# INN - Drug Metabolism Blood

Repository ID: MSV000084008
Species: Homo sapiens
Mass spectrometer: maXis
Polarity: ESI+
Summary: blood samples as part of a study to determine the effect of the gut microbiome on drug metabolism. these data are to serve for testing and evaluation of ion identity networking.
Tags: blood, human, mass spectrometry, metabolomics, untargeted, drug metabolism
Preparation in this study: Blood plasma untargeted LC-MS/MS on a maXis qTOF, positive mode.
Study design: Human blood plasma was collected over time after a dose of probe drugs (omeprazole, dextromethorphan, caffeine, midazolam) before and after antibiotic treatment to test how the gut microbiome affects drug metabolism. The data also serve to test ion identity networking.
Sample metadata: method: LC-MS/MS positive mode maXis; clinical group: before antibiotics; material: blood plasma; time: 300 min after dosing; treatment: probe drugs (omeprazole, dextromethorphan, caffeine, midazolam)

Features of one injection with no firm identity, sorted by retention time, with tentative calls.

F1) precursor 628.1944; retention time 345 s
large [20-100%] | 371.1032, 355.0707 [C8H19O15+], 223.0627, 299.0645, 356.0739, 359.0262 [C13H11O12+], 226.0440, 373.0985 [C12H21O13+], 431.0950 [C21H19O10+], 285.0099 [C7H9O12+]
medium [5-20%] | 357.0729, 553.3202, 300.0673, 342.0251, 625.0243, 341.0204, 372.1047, 378.3195, 429.0892 [C14H21O15+], 301.1189 [C21H17O2+], 358.0834, 326.1334
Result: Ion formula probably C27H34NO16+. A better scan would help confirm this. (p = 0.79)

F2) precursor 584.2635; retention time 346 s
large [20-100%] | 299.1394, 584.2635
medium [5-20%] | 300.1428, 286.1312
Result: Ranked ion formulas (unconfirmed): C35H38NO7+ 0.13.

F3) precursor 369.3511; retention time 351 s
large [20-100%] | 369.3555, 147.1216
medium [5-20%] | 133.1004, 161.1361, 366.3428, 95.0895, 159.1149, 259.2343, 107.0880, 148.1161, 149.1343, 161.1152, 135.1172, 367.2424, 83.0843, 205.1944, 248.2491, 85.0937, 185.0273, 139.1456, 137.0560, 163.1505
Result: Ion formula probably C27H45+.

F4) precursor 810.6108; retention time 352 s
large [20-100%] | 184.0736, 810.6019 [C46H85NO8P+ (precursor)]
medium [5-20%] | 627.5342 [C41H71O4+], 185.0718
Result: Probably PC 38:4, C46H84NO8P, as [M+H]+. A better scan would help confirm this. (p = 0.71)

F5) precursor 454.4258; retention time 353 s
large [20-100%] | 436.4157 [C28H54NO2+ (loss of H2O)], 454.4295 [C28H56NO3+ (precursor)], 138.1282 [C9H16N+], 184.1325 [C10H18NO2+], 166.1212 [C10H16NO+], 413.2654, 437.4243, 270.3138 [C18H40N+]
medium [5-20%] | 408.4236 [C27H54NO+ (loss of CH2O2)], 268.2990 [C18H38N+], 167.1265, 414.2708, 195.9717, 360.9693, 185.1373, 436.3076, 172.9989, 183.9399, 90.9794, 317.7116, 435.2933, 436.3533
Result: Ion formula probably C28H56NO3+. (p = 0.87)

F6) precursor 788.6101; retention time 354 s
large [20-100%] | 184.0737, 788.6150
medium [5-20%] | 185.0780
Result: C44H87NO8P+; most likely C44H86NO8P as [M+H]+. No structure assigned. Class: Glycerophospholipids. A better scan would help confirm this. (p = 0.87)

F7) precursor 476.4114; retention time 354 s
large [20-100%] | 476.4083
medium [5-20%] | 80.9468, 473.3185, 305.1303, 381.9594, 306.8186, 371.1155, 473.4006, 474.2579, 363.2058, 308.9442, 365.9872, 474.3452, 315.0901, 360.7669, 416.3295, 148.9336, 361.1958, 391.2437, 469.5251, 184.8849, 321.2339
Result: Ion formula probably C28H55NNaO3+. This ion alone may not settle the call.

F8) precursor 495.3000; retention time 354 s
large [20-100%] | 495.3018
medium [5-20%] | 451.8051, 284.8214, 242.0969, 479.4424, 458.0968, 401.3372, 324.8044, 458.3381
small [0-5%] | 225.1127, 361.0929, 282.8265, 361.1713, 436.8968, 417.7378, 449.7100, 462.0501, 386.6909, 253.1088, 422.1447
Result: Composition C29H45NaO3P+; not identified further. This ion alone may not settle the call.

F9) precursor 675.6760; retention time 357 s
large [20-100%] | 338.3415 [C22H44NO+], 339.3479, 303.3021
medium [5-20%] | 673.5960, 630.3234, 253.0662, 557.3137, 490.0101, 632.3498, 144.8506, 81.0705 [C6H9+], 184.1654, 429.7143, 617.5557, 279.2405 [C17H31N2O+], 322.3289, 458.7906, 663.4854, 321.2994, 504.6681, 615.6681, 287.9211
Result: Composition C44H87N2O2+; not identified further. A better scan would help confirm this. (p = 0.94)

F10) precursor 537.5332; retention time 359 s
large [20-100%] | 537.5363 [C34H69N2O2+ (precursor)], 282.2779 [C18H36NO+], 299.3040 [C18H39N2O+], 281.2960 [C18H37N2+]
medium [5-20%] | 283.2804, 284.8131, 256.2599, 533.3267, 495.3041, 107.9640, 190.9082, 123.0833, 198.8583, 535.3995, 200.8841, 257.2668, 521.4789, 534.3342, 358.7652, 242.8528, 446.8771, 260.7901
Result: Tentatively N-[2-(hexadecanoylamino)ethyl]hexadecanamide, CCCCCCCCCCCCCCCC(=O)NCCNC(=O)CCCCCCCCCCCCCCC or a related isomer (C34H68N2O2, [M+H]+). Class: Fatty Acyls. A better scan would help confirm this. (p = 0.63).
Possible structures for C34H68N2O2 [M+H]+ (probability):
  N-[2-(hexadecanoylamino)ethyl]hexadecanamide, CCCCCCCCCCCCCCCC(=O)NCCNC(=O)CCCCCCCCCCCCCCC: 0.63
  other: 0.37

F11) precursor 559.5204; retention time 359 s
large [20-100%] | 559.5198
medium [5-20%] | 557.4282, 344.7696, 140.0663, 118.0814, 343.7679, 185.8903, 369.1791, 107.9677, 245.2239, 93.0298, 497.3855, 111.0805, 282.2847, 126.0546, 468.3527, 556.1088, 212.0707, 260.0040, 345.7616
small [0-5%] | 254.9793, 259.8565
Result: Composition C34H68N2NaO2+; not identified further. This ion alone may not settle the call.

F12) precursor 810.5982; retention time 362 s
large [20-100%] | 184.0724 [C5H15NO4P+], 810.5937 [C46H85NO8P+ (precursor)]
medium [5-20%] | 146.9793
small [0-5%] | 751.5308 [C43H76O8P+ (loss of C3H9N)]
Result: C46H85NO8P+; most likely C46H84NO8P as [M+H]+. No structure assigned. (p = 0.77)

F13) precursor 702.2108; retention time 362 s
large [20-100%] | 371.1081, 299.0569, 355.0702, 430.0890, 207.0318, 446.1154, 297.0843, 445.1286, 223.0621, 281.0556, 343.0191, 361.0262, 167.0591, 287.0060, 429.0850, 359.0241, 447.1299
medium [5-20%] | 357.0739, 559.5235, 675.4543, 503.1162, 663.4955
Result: Likely siloxane background ion. A better scan would help confirm this. (p = 0.93)

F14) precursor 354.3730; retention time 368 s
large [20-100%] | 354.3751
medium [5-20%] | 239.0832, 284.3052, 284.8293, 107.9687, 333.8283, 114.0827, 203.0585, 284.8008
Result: Ion formula probably C23H48NO+. A better scan would help confirm this.

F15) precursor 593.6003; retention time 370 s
large [20-100%] | 310.3120 [C20H40NO+], 593.5981 [C38H77N2O2+ (precursor)], 327.3380 [C20H43N2O+]
medium [5-20%] | 311.3147, 310.2586, 244.8530, 591.3900, 591.4864, 505.6715, 281.2907, 309.3323, 348.9908, 111.0771, 275.8183, 337.6981, 158.9900, 294.0639, 333.8015, 370.7677, 399.1801, 164.9209, 575.5884 [C38H75N2O+ (loss of H2O)]
Result: C38H77N2O2+; most likely C38H76N2O2 as [M+H]+. No structure assigned. (p = 0.74).
Possible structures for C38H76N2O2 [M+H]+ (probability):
  CCCCCCCCCCCCCCCCCC(=O)NCCNC(=O)CCCCCCCCCCCCCCCCC: 0.41
  CC(C)CCCCCCCCCCCCCCC(=O)NCCNC(=O)CCCCCCCCCCCCCCC(C)C: 0.05
  other: 0.54

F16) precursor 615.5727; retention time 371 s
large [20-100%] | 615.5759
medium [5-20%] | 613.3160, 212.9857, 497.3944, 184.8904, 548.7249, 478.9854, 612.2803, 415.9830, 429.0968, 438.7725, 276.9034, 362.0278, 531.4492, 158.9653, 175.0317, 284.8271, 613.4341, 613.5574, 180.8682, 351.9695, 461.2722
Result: Ion formula probably C38H76N2NaO2+. This ion alone may not settle the call.

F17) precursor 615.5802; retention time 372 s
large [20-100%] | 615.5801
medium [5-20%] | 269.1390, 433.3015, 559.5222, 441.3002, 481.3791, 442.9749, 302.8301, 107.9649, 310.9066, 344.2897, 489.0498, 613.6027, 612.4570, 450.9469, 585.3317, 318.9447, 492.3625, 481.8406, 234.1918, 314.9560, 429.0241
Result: Ion formula probably C38H76N2NaO2+. This ion alone may not settle the call.

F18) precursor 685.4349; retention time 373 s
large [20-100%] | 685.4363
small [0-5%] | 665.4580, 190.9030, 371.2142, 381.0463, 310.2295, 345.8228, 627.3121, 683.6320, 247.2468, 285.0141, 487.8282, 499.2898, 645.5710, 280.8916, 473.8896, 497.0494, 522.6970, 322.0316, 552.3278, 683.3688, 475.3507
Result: Composition C42H63NaO4P+; not identified further. This ion alone may not settle the call.

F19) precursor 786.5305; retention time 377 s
large [20-100%] | 184.0735, 124.0878
medium [5-20%] | 663.4621 [C35H68O9P+], 664.4651, 495.2675 [C23H44O9P+]
small [0-5%] | 185.0753
Result: Ion formula probably C42H77NO10P+. A better scan would help confirm this. (p = 0.67)

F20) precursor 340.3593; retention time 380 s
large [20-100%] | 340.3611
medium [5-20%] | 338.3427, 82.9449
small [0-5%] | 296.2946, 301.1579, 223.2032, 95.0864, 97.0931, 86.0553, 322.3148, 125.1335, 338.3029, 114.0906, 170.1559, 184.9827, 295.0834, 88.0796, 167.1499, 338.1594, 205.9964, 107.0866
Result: Ion formula probably C22H46NO+. A better scan would help confirm this.

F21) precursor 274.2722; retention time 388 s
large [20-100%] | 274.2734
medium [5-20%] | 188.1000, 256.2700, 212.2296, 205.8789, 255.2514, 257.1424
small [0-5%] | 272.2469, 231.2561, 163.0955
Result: Ion formula probably C16H36NO2+. A better scan would help confirm this.

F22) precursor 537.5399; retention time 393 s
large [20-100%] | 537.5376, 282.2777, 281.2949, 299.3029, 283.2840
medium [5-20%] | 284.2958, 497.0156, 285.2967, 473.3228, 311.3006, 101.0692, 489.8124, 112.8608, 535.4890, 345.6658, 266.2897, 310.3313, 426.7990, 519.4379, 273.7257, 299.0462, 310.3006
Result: Ranked ion formulas (unconfirmed): C34H69N2O2+ 0.15. By mass alone: 101.0692 C4H9N2O+.
